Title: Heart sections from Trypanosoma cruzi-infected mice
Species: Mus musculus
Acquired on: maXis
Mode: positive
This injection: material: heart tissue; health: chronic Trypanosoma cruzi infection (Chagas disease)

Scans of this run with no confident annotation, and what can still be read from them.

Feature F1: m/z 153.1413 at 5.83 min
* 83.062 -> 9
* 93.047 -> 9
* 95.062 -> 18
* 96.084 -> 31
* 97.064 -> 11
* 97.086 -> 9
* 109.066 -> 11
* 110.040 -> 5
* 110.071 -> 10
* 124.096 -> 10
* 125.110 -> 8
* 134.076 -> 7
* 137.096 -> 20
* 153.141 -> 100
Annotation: Precursor loses C2H4 to 125.110. Low-mass fragments fit 95.062 C5H7N2+.

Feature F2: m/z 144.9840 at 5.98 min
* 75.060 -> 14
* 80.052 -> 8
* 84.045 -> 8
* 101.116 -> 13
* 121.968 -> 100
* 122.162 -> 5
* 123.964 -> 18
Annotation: Ion formula probably C5H2N2NaS+. Some main peaks are unassigned, so the spectrum may be mixed.

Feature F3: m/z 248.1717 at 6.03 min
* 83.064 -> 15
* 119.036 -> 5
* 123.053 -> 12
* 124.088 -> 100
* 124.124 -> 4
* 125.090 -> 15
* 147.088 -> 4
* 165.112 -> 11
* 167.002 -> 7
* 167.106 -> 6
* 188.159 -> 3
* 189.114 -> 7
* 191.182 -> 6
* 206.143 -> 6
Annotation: Ion formula probably C12H19N6+. The selected precursor is its M+1 isotope peak.

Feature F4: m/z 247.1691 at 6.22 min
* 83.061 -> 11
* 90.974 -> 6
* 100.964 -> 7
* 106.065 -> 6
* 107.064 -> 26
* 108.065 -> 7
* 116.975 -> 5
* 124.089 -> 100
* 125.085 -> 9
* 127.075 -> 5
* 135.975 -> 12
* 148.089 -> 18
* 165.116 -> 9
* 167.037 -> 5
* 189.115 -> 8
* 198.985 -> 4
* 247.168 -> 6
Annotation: Composition C12H19N6+; not identified further. A better scan would help confirm this.
Peak assignments: m/z 83.061 C4H7N2+; m/z 106.065 C7H8N+; m/z 124.089 C6H10N3+; m/z 189.115 C10H13N4+ loss of C2H6N2; m/z 247.168 precursor

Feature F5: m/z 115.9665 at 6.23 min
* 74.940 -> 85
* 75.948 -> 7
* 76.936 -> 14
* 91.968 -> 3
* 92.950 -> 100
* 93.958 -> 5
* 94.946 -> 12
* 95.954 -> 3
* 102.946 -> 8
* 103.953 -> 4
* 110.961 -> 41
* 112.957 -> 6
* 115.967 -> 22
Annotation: Likely inorganic or metal-containing ion.

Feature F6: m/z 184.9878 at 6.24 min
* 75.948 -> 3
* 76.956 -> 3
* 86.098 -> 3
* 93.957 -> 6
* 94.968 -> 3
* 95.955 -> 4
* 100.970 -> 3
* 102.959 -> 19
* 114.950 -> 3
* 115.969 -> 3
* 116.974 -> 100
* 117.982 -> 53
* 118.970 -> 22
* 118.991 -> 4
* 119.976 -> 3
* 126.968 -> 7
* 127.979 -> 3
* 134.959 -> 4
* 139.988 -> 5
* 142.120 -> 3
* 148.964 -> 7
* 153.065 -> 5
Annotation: Likely inorganic or metal-containing ion.

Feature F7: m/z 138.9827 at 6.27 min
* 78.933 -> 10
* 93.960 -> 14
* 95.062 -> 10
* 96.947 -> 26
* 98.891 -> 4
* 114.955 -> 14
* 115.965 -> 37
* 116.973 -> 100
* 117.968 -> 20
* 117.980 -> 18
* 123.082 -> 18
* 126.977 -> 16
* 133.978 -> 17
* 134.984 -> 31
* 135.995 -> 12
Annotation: Likely inorganic or metal-containing ion. A better scan would help confirm this.

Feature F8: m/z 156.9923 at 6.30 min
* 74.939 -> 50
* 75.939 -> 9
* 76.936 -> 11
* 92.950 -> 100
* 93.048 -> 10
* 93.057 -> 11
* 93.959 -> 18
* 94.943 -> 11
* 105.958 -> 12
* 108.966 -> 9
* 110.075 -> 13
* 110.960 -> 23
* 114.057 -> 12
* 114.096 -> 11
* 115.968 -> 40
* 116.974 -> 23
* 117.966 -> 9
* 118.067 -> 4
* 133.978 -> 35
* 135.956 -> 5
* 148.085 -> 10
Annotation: Likely inorganic or metal-containing ion.

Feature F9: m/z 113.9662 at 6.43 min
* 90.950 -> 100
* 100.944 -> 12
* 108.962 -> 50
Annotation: Likely inorganic or metal-containing ion. A better scan would help confirm this.

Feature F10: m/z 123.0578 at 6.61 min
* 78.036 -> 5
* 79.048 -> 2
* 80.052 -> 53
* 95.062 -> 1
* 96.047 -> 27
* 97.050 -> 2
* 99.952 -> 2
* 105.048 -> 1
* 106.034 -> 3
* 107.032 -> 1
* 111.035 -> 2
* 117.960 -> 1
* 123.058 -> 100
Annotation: Precursor loses HCN to 96.047, HNCO to 80.052.

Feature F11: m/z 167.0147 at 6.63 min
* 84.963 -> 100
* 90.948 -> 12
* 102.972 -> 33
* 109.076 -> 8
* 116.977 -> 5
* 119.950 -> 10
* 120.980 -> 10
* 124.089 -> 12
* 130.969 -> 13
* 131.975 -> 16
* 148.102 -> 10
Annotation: Likely inorganic or metal-containing ion.

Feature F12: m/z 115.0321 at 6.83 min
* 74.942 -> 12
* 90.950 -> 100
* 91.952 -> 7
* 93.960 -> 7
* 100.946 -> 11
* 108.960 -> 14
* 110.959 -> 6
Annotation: Likely inorganic or metal-containing ion.

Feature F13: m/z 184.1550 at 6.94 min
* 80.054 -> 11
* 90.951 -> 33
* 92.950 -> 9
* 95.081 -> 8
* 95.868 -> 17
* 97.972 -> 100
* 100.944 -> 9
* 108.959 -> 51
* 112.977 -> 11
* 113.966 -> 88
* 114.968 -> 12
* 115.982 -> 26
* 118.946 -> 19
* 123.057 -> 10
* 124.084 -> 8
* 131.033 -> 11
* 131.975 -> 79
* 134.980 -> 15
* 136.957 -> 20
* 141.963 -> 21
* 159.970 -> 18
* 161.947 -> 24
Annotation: Likely inorganic or metal-containing ion.

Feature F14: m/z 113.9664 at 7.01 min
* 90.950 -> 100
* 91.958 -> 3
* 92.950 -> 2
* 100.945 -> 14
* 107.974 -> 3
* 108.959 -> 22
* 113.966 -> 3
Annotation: Likely inorganic or metal-containing ion. A better scan would help confirm this.
